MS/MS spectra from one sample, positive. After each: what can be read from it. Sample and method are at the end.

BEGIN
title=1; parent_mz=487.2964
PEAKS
(135.084 3)
(165.065 4)
(183.079 4)
(223.118 3)
(263.048 44)
(264.057 9)
(319.110 24) "C17H20O4P+"
(320.115 7)
(375.172 100) "C21H28O4P+"
(376.179 11) "C21H29O4P+•"
(393.182 9)
(431.236 63) "C25H36O4P+ loss of C4H8"
(432.241 26)
(487.294 19) "C29H44O4P+ precursor"
END
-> Tentatively CC(C)(C)c1cc2c(c(C(C)(C)C)c1)OP(=O)(O)Oc1c(cc(C(C)(C)C)cc1C(C)(C)C)C2 (C29H43O4P, [M+H]+). Likely class: Organic phosphoric acids and derivatives. Estimated probability 0.54. tR 368 s.
Chance of each structure for C29H43O4P [M+H]+: CC(C)(C)c1cc2c(c(C(C)(C)C)c1)OP(=O)(O)Oc1c(cc(C(C)(C)C)cc1C(C)(C)C)C2 (0.54); COP1(=O)Oc2c(cc(C(C)(C)C)cc2C(C)(C)C)-c2cc(C(C)(C)C)cc(C(C)(C)C)c2O1 (0.03); CC(C)(C)c1cc(C(C)(C)C)c2cc1Cc1cc(c(C(C)(C)C)cc1C(C)(C)C)OP(=O)(O)O2 (0.03); something else (0.40)

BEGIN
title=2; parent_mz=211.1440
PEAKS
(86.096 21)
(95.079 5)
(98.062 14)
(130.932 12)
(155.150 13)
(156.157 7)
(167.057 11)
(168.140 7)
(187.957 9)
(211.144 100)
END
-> C11H19N2O2+; most likely C11H18N2O2 as [M+H]+. No structure assigned. tR 417 s.

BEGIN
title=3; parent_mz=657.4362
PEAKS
(163.111 83) "C11H15O+"
(203.108 25)
(219.174 51) "C15H23O+"
(259.170 100) "C17H23O2+"
(260.173 39)
(267.128 58)
(323.184 93) "C18H27O5+"
(324.187 41)
(379.253 24)
(415.173 33) "C23H27O7+"
(433.183 44) "C23H29O8+"
(471.237 35) "C27H35O7+"
(489.248 28) "C27H37O8+"
(527.303 43)
END
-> Tentatively CC(C)(C)c1cc(CCC(=O)OCC(CO)(CO)COC(=O)CCc2cc(C(C)(C)C)c(O)c(C(C)(C)C)c2)cc(C(C)(C)C)c1O (C39H60O8, [M+H]+). Likely class: Benzene and substituted derivatives. A better scan would help confirm this. Estimated probability 0.59. tR 385 s.
Chance of each structure for C39H60O8 [M+H]+: CC(C)(C)c1cc(CCC(=O)OCC(CO)(CO)COC(=O)CCc2cc(C(C)(C)C)c(O)c(C(C)(C)C)c2)cc(C(C)(C)C)c1O (0.59); CC(C)(C)c1cc(CCC(=O)OCC(C)(COC(=O)CCc2cc(C(C)(C)C)c(O)c(C(C)(C)C)c2)C(O)O)cc(C(C)(C)C)c1O (0.05); something else (0.36)

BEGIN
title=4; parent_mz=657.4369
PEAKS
(149.059 17) "C9H9O2+"
(163.112 48) "C11H15O+"
(219.174 24) "C15H23O+"
(259.171 17)
(267.122 58) "C14H19O5+"
(268.124 13)
(323.186 100) "C18H27O5+"
(415.178 19)
(433.186 54) "C23H29O8+"
(434.187 12)
(471.239 24) "C27H35O7+"
(489.251 38) "C27H37O8+"
(490.249 13)
(527.299 41) "C31H43O7+"
END
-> Tentatively CC(C)(C)c1cc(CCC(=O)OCC(CO)(CO)COC(=O)CCc2cc(C(C)(C)C)c(O)c(C(C)(C)C)c2)cc(C(C)(C)C)c1O (C39H60O8, [M+H]+). Estimated probability 0.63. tR 384 s.
Chance of each structure for C39H60O8 [M+H]+: CC(C)(C)c1cc(CCC(=O)OCC(CO)(CO)COC(=O)CCc2cc(C(C)(C)C)c(O)c(C(C)(C)C)c2)cc(C(C)(C)C)c1O (0.63); CC(C)(C)c1cc(CCC(=O)OCC(C)(COC(=O)CCc2cc(C(C)(C)C)c(O)c(C(C)(C)C)c2)C(O)O)cc(C(C)(C)C)c1O (0.07); something else (0.30)

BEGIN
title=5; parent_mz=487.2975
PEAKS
(147.117 3)
(165.067 4) "C6H14O3P+"
(187.019 3)
(263.047 38)
(264.055 4)
(319.111 30) "C17H20O4P+"
(320.114 7)
(375.172 100) "C21H28O4P+"
(376.176 28)
(377.186 3)
(431.235 86) "C25H36O4P+ loss of C4H8"
(432.240 16)
(433.234 4)
(487.301 14) "C29H44O4P+ precursor"
END
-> Tentatively CC(C)(C)c1cc2c(c(C(C)(C)C)c1)OP(=O)(O)Oc1c(cc(C(C)(C)C)cc1C(C)(C)C)C2 (C29H43O4P, [M+H]+). Likely class: Organic phosphoric acids and derivatives. Estimated probability 0.55. tR 369 s.
Chance of each structure for C29H43O4P [M+H]+: CC(C)(C)c1cc2c(c(C(C)(C)C)c1)OP(=O)(O)Oc1c(cc(C(C)(C)C)cc1C(C)(C)C)C2 (0.55); COP1(=O)Oc2c(cc(C(C)(C)C)cc2C(C)(C)C)-c2cc(C(C)(C)C)cc(C(C)(C)C)c2O1 (0.03); CC(C)(C)c1cc(C(C)(C)C)c2cc1Cc1cc(c(C(C)(C)C)cc1C(C)(C)C)OP(=O)(O)O2 (0.03); something else (0.39)

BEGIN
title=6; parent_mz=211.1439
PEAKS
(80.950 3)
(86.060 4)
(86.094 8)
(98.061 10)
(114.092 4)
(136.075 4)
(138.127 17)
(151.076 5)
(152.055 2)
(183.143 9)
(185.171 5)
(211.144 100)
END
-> Tentatively Cyclo(proline-leucine), CC(C)CC1NC(=O)C2CCCN2C1=O or a related isomer (C11H18N2O2, [M+H]+). tR 383 s.

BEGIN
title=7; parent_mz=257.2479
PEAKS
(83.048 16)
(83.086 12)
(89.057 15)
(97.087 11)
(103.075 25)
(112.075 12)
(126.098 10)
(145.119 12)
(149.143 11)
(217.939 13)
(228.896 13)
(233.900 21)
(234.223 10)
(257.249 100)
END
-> The ion is C16H33O2+. tR 401 s.

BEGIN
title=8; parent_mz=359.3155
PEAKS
(81.068 19)
(85.101 24) "C6H13+"
(95.084 23) "C7H11+"
(97.101 19) "C7H13+"
(99.118 22)
(109.101 25) "C8H13+"
(123.118 29)
(141.166 10)
(249.262 10)
(250.257 14)
(267.267 54) "C18H35O+ loss of C3H8O3"
(285.290 13)
(341.305 100) "C21H41O3+ loss of H2O"
(342.311 27)
END
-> A weak lead: MG 18:0, C21H42O4, [M+H]+. Estimated probability 0.55. tR 418 s.

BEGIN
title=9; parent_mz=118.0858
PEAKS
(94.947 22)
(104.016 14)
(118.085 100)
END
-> Best ion formula, uncertain: C5H12NO2+. A better scan would help confirm this. tR 364 s.

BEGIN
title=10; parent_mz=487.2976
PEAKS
(155.086 3)
(165.072 3)
(243.080 2)
(263.049 28)
(319.112 20)
(320.111 6)
(375.172 100) "C21H28O4P+"
(376.176 20)
(377.175 3)
(393.183 3)
(431.187 3)
(431.235 62) "C25H36O4P+ loss of C4H8"
(432.238 15)
(487.295 13) "C29H44O4P+ precursor"
END
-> Tentatively CC(C)(C)c1cc2c(c(C(C)(C)C)c1)OP(=O)(O)Oc1c(cc(C(C)(C)C)cc1C(C)(C)C)C2 (C29H43O4P, [M+H]+). Likely class: Organic phosphoric acids and derivatives. Estimated probability 0.56. tR 370 s.
Chance of each structure for C29H43O4P [M+H]+: CC(C)(C)c1cc2c(c(C(C)(C)C)c1)OP(=O)(O)Oc1c(cc(C(C)(C)C)cc1C(C)(C)C)C2 (0.56); COP1(=O)Oc2c(cc(C(C)(C)C)cc2C(C)(C)C)-c2cc(C(C)(C)C)cc(C(C)(C)C)c2O1 (0.03); CC(C)(C)c1cc(C(C)(C)C)c2cc1Cc1cc(c(C(C)(C)C)cc1C(C)(C)C)OP(=O)(O)O2 (0.03); something else (0.38)

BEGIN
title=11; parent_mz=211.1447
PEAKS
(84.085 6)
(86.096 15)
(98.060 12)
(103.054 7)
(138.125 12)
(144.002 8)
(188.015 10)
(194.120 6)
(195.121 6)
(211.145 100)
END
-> Best ion formula, uncertain: C11H19N2O2+. tR 365 s.

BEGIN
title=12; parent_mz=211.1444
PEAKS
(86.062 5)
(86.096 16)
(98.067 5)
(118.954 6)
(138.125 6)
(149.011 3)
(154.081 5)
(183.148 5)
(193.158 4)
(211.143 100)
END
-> C11H19N2O2+; most likely C11H18N2O2 as [M+H]+. No structure assigned. tR 414 s.

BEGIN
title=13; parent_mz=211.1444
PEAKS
(83.097 5)
(86.097 16) "C5H12N+"
(110.097 5) "C7H12N+"
(153.950 4)
(154.081 4)
(155.081 5) "C7H11N2O2+ loss of C4H8"
(166.121 5) "C10H16NO+ loss of CH3NO"
(167.023 5)
(194.117 3) "C11H16NO2+ loss of NH3"
(211.143 100) "C11H19N2O2+ precursor"
END
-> C11H19N2O2+; most likely C11H18N2O2 as [M+H]+. No structure assigned. Estimated probability 0.86. tR 385 s.

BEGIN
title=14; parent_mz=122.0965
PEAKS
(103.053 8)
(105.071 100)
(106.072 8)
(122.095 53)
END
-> Best ion formula, uncertain: C8H12N+. A better scan would help confirm this. tR 432 s.

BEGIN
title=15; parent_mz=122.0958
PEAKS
(79.051 4)
(98.009 8)
(103.059 4)
(105.045 10)
(105.071 100) "C8H9+ loss of NH3"
(106.072 11)
(122.096 28) "C8H12N+ precursor"
END
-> The ion is C8H12N+. A better scan would help confirm this. Estimated probability 0.92. tR 416 s.

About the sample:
Study organism: Homo sapiens
MS platform: maXis
Setting: anaerobic
Strain: Prevotella oralis HGA0225
Material: culture supernatant
Medium: reinforced clostridial medium
Method: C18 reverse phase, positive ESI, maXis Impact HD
Extract: SPE, 100% methanol elution
Data set: HMP cultures full set
